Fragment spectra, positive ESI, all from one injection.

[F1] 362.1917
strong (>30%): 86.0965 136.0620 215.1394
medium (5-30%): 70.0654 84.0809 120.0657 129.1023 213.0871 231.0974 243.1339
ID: [M+H]+ of C15H27N3O7; a weak lead is Ile-Glu-Thr, CCC(C)C(N)C(=O)NC(CCC(=O)O)C(=O)NC(C(=O)O)C(C)O or something close to it. Retention time: 0.6 min.
Peaks: 70.0654 C4H8N+; 84.0809 C5H10N+; 86.0965 C5H12N+; 120.0657 C4H10NO3+; 129.1023 C6H13N2O+; 213.0871 C9H13N2O4+; 215.1394 C10H19N2O3+; 231.0974 C9H15N2O5+; 243.1339 C11H19N2O4+
Chance of each structure for C15H27N3O7 [M+H]+: 0.42 Ile-Glu-Thr, CCC(C)C(N)C(=O)NC(CCC(=O)O)C(=O)NC(C(=O)O)C(C)O; 0.07 Leu-Glu-Thr, CC(C)CC(N)C(=O)NC(CCC(=O)O)C(=O)NC(C(=O)O)C(C)O; 0.51 something else

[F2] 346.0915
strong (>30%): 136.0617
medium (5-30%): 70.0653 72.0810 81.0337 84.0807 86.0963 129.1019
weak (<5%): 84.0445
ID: [M+H]+ of C11H16N5O6P; a weak lead is COP(=O)(O)OCC1OC(n2cnc3c(N)ncnc32)CC1O or something close to it. Class: Purine nucleotides. Retention time: 0.4 min.
Peaks: 70.0653 C4H8N+; 72.0810 C4H10N+; 81.0337 C5H5O+; 84.0807 C5H10N+; 86.0963 C5H12N+; 129.1019 C6H13N2O+; 136.0617 C5H6N5+
Chance of each structure for C11H16N5O6P [M+H]+: 0.14 COP(=O)(O)OCC1OC(n2cnc3c(N)ncnc32)CC1O; 0.13 COC1CC(n2cnc3c(N)ncnc32)OC1COP(=O)(O)O; 0.73 something else

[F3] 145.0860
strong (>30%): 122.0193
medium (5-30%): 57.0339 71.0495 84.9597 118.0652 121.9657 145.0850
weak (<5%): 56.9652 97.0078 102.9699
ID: Composition C7H13O3+; not identified further. Some main peaks are unassigned, so the spectrum may be mixed. Retention time: 1.3 min.

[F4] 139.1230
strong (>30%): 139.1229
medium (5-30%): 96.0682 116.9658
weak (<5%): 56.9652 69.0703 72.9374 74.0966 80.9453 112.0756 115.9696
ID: Best ion formula, uncertain: C8H15N2+. Another ion of the same compound would help confirm this. Retention time: 0.7 min.

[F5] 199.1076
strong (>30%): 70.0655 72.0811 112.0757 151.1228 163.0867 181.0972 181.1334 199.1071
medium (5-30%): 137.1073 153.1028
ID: Composition C9H15N2O3+; not identified further. Retention time: 0.4 min.
Peaks: 70.0655 C4H8N+; 72.0811 C4H10N+; 112.0757 C6H10NO+ loss of C3H5NO2; 137.1073 C8H13N2+ loss of CH2O3; 153.1028 C8H13N2O+ loss of CH2O2; 163.0867 C9H11N2O+ loss of 2 H2O; 181.0972 C9H13N2O2+ loss of H2O; 199.1071 C9H15N2O3+ precursor

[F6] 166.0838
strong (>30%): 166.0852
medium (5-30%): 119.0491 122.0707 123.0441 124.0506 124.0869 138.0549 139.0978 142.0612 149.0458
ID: Low-mass fragments fit 124.0869 C6H10N3+, 124.0506 C5H6N3O+, 122.0707 C6H8N3+. Formula: undetermined. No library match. Retention time: 0.3 min.

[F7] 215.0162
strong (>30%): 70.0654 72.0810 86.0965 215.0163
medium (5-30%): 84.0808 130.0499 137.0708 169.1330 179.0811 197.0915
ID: Formula: undetermined. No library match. Retention time: 0.3 min.

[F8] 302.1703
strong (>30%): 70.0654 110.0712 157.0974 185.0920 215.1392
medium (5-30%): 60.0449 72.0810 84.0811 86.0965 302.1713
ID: Likely Ser-Pro-Val, CC(C)C(NC(=O)C1CCCN1C(=O)C(N)CO)C(=O)O or a close isomer (C13H23N3O5, [M+H]+). Retention time: 0.5 min.
Peaks: 60.0449 C2H6NO+; 70.0654 C4H8N+; 72.0810 C4H10N+; 84.0811 C5H10N+; 86.0965 C5H12N+; 110.0712 C5H8N3+; 157.0974 C7H13N2O2+; 185.0920 C8H13N2O3+; 215.1392 C10H19N2O3+ loss of C3H5NO2; 302.1713 C13H24N3O5+ precursor
Chance of each structure for C13H23N3O5 [M+H]+: 0.71 Ser-Pro-Val, CC(C)C(NC(=O)C1CCCN1C(=O)C(N)CO)C(=O)O; 0.29 something else

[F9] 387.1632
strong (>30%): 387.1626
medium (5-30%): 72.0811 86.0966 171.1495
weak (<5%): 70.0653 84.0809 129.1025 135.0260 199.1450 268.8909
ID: Low-mass fragments fit 171.1495 C9H19N2O+, 129.1025 C6H13N2O+, 86.0966 C5H12N+, 84.0809 C5H10N+, 72.0811 C4H10N+, 70.0653 C4H8N+. Possible markers: 86.0966 (leucine or isoleucine immonium), 84.0809 (lysine or pipecolate immonium), 70.0653 (proline immonium). Candidate ion formulas, none certain: C12H28N4O8P+, score 0.13; C15H27N6O2S2+, score 0.08. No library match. Retention time: 2.1 min.

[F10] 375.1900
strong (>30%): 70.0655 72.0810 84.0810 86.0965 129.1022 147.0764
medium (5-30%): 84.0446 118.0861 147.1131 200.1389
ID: Low-mass fragments fit 147.1131 C6H15N2O2+, 147.0764 C5H11N2O3+, 129.1022 C6H13N2O+, 118.0861 C5H12NO2+, 86.0965 C5H12N+, 84.0810 C5H10N+, 84.0446 C4H6NO+, 72.0810 C4H10N+, 70.0655 C4H8N+. Possible markers: 86.0965 (leucine or isoleucine immonium), 84.0810 (lysine or pipecolate immonium), 84.0446 (glutamate or glutamine fragment). Candidate ion formulas, none certain: C20H27N2O5+, score 0.19. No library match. Retention time: 0.5 min.

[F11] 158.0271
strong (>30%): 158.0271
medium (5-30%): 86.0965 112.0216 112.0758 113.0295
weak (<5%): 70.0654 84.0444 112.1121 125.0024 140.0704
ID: Best ion formula, uncertain: C6H8NO2S+. Retention time: 0.6 min.

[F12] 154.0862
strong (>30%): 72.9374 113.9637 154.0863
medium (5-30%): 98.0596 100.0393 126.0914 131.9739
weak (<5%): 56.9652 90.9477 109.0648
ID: Best ion formula, uncertain: C8H12NO2+. Retention time: 1.1 min.

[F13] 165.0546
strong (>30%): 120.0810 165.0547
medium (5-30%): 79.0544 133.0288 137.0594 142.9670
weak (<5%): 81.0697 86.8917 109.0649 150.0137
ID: Neutral losses: CO to 137.0594, CH4O to 133.0288, C3H2O3 to 79.0544. Low-mass fragments fit 109.0649 C7H9O+, 79.0544 C6H7+. Formula: undetermined. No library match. Retention time: 1.9 min.

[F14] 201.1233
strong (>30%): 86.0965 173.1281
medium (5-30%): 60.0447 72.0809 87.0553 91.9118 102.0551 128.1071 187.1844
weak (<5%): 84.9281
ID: Likely formula C9H16N2O3 ([M+H]+, ion C9H17N2O3+). Retention time: 1.9 min.
Peaks: 60.0447 C2H6NO+; 72.0809 C4H10N+; 86.0965 C5H12N+; 87.0553 C3H7N2O+; 102.0551 C4H8NO2+ loss of C5H9NO; 128.1071 C7H14NO+ loss of C2H3NO2; 173.1281 C8H17N2O2+ loss of CO
Chance of each structure for C9H16N2O3 [M+H]+: 0.26 Cyclo-(Ile-Ser), CCC(C)C1NC(=O)C(CO)NC1=O; 0.19 CC(C)CC1N=C(O)C(CO)N=C1O; 0.55 something else

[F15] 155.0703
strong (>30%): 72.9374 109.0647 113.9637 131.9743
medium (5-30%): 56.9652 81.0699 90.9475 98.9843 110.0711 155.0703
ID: Composition C8H11O3+; not identified further. Some main peaks are unassigned, so the spectrum may be mixed. Retention time: 0.8 min.

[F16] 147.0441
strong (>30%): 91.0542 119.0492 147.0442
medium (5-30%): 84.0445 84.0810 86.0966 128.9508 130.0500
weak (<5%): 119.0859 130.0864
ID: Neutral losses: CO to 119.0492. Low-mass fragments fit 91.0542 C7H7+, 84.0810 C5H10N+, 84.0445 C4H6NO+. Possible markers: 91.0542 (benzyl or tropylium). Formula: undetermined. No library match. Retention time: 2.1 min.

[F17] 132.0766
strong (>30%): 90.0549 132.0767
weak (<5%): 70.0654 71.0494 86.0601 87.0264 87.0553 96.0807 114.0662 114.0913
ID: [M+H]+ of C4H9N3O2, probably Creatine, CN(CC(=O)O)C(=N)N. Retention time: 0.3 min.
Peaks: 90.0549 C3H8NO2+ loss of CH2N2; 132.0767 C4H10N3O2+ precursor
Chance of each structure for C4H9N3O2 [M+H]+: 0.83 Creatine, CN(CC(=O)O)C(=N)N; 0.17 something else

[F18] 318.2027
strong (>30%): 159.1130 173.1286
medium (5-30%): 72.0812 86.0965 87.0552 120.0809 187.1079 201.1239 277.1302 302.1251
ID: [M+H]+ of C14H27N3O5; a weak lead is Ser-Val-Leu, CC(C)CC(NC(=O)C(NC(=O)C(N)CO)C(C)C)C(=O)O or something close to it. Class: Carboxylic acids and derivatives. Retention time: 2.1 min.
Peaks: 72.0812 C4H10N+; 86.0965 C5H12N+; 87.0552 C3H7N2O+; 120.0809 C8H10N+; 159.1130 C7H15N2O2+; 173.1286 C8H17N2O2+; 187.1079 C8H15N2O3+; 201.1239 C9H17N2O3+
Chance of each structure for C14H27N3O5 [M+H]+: 0.20 Ser-Val-Ile, CCC(C)C(NC(=O)C(NC(=O)C(N)CO)C(C)C)C(=O)O; 0.15 Ser-Val-Leu, CC(C)CC(NC(=O)C(NC(=O)C(N)CO)C(C)C)C(=O)O; 0.07 Ser-Leu-Val, CC(C)CC(NC(=O)C(N)CO)C(=O)NC(C(=O)O)C(C)C; 0.58 something else

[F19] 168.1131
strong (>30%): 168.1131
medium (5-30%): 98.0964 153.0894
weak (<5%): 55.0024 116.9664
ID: Likely formula C8H13N3O ([M+H]+, ion C8H14N3O+). Retention time: 1.4 min.
Peaks: 98.0964 C6H12N+ loss of C2H2N2O; 153.0894 C7H11N3O+•; 168.1131 C8H14N3O+ precursor

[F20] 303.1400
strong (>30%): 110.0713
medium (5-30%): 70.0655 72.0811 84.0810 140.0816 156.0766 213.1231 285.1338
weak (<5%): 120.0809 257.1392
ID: Low-mass fragments fit 156.0766 C6H10N3O2+, 140.0816 C6H10N3O+, 110.0713 C5H8N3+, 84.0810 C5H10N+, 72.0811 C4H10N+, 70.0655 C4H8N+. Possible markers: 110.0713 (histidine immonium). Formula: undetermined. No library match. Retention time: 0.4 min.

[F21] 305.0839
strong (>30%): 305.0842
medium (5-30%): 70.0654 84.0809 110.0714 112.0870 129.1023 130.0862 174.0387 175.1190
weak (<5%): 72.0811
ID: Low-mass fragments fit 130.0862 C6H12NO2+, 112.0870 C5H10N3+, 110.0714 C5H8N3+, 84.0809 C5H10N+, 72.0811 C4H10N+, 70.0654 C4H8N+. Possible markers: 110.0714 (histidine immonium), 84.0809 (lysine or pipecolate immonium), 70.0654 (proline immonium). Formula: undetermined. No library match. Retention time: 0.3 min.

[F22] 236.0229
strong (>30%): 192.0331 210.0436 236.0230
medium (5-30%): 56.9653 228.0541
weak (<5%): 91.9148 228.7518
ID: Probably not a sample metabolite as such: calcium adduct ion, CaC9H10NO4+. Retention time: 1.5 min.

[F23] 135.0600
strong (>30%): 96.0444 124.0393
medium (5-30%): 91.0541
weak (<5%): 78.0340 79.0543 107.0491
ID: Formula: undetermined. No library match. Retention time: 1.0 min.

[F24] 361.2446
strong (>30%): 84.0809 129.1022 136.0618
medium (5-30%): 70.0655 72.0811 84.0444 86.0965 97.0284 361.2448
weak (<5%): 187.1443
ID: Low-mass fragments fit 136.0618 C5H6N5+, 129.1022 C6H13N2O+, 97.0284 C5H5O2+, 86.0965 C5H12N+, 84.0809 C5H10N+, 84.0444 C4H6NO+, 72.0811 C4H10N+, 70.0655 C4H8N+. Possible markers: 136.0618 (protonated adenine), 84.0809 (lysine or pipecolate immonium). Formula: undetermined. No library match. Retention time: 0.4 min.

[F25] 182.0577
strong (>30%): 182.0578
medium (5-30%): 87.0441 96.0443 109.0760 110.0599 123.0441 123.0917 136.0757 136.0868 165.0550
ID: Best ion formula, uncertain: C7H13KNO2+. Another ion of the same compound would help confirm this. Retention time: 0.3 min.

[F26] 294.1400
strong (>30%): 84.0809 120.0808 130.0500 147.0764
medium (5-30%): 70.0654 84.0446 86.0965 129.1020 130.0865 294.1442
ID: Low-mass fragments fit 147.0764 C5H11N2O3+, 86.0965 C5H12N+, 84.0809 C5H10N+, 84.0446 C4H6NO+, 70.0654 C4H8N+. Possible markers: 84.0809 (lysine or pipecolate immonium). Candidate ion formulas, none certain: C9H20N5O6+, score 0.19. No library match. Retention time: 0.4 min.

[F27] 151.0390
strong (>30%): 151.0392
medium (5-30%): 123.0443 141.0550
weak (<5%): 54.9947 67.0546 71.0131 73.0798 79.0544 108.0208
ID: Likely formula C8H6O3 ([M+H]+, ion C8H7O3+). Retention time: 1.0 min.
Peaks: 67.0546 C5H7+ loss of C3O3; 71.0131 C3H3O2+ loss of C5H4O; 79.0544 C6H7+ loss of C2O3; 108.0208 C6H4O2+•; 123.0443 C7H7O2+ loss of CO; 151.0392 C8H7O3+ precursor
Chance of each structure for C8H6O3 [M+H]+: 0.09 6-hydroxy-2-oxabicyclo[3.3.1]nona-1(9),5,7-trien-3-one, O=C1Cc2cc(ccc2O)O1; 0.05 6H-furo[2,3-b]pyran-3-carbaldehyde, O=Cc1coc2c1C=CCO2; 0.03 4-methyl-3,6-dioxocyclohexa-1,4-diene-1-carbaldehyde, CC1=CC(=O)C(C=O)=CC1=O; 0.83 something else

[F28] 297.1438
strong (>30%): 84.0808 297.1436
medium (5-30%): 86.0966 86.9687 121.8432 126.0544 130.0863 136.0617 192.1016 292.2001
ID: Best ion formula, uncertain: C14H21N2O5+. Another ion of the same compound would help confirm this. Retention time: 1.0 min.
Peaks: 84.0808 C5H10N+; 86.0966 C5H12N+; 126.0544 C6H8NO2+; 130.0863 C6H12NO2+; 192.1016 C11H14NO2+; 297.1436 C14H21N2O5+ precursor

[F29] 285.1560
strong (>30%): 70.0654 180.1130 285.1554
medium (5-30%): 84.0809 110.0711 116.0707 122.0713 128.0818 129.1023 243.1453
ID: Likely formula C12H20N4O4 ([M+H]+, ion C12H21N4O4+). Class: Carboxylic acids and derivatives. Retention time: 0.4 min.
Peaks: 70.0654 C4H8N+; 84.0809 C5H10N+; 110.0711 C5H8N3+; 116.0707 C5H10NO2+; 122.0713 C6H8N3+; 128.0818 C5H10N3O+; 129.1023 C6H13N2O+; 180.1130 C9H14N3O+; 243.1453 C10H19N4O3+ loss of C2H2O; 285.1554 C12H21N4O4+ precursor
Chance of each structure for C12H20N4O4 [M+H]+: 0.13 CC(=O)NC(CCCN=C1NC(=O)C(C)N1C)C(=O)O (in silico); 0.87 something else

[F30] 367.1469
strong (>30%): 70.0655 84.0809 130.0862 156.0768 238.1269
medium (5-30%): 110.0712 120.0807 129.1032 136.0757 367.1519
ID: Low-mass fragments fit 156.0768 C6H10N3O2+, 136.0757 C8H10NO+, 130.0862 C6H12NO2+, 120.0807 C8H10N+, 110.0712 C5H8N3+, 84.0809 C5H10N+, 70.0655 C4H8N+. Possible markers: 120.0807 (phenylalanine immonium), 110.0712 (histidine immonium), 84.0809 (lysine or pipecolate immonium). Formula: undetermined. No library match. Retention time: 0.5 min.

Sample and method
Species: Mus musculus
Acquired on: Q Exactive
Study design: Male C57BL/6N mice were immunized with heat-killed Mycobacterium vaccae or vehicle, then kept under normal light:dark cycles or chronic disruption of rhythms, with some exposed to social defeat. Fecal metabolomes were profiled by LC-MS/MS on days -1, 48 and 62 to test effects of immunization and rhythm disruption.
Sample: strain: C57BL/6N; treatment: heat-killed Mycobacterium vaccae immunization (vs vehicle); latitude and longitude as deposited: 40.10 N, 107.25 W; material: feces; method: C18 reverse phase, positive mode, Q Exactive; setting: chronic disruption of rhythms; social defeat: SHC; time: day 62
Data set: ONR Primary - Stool
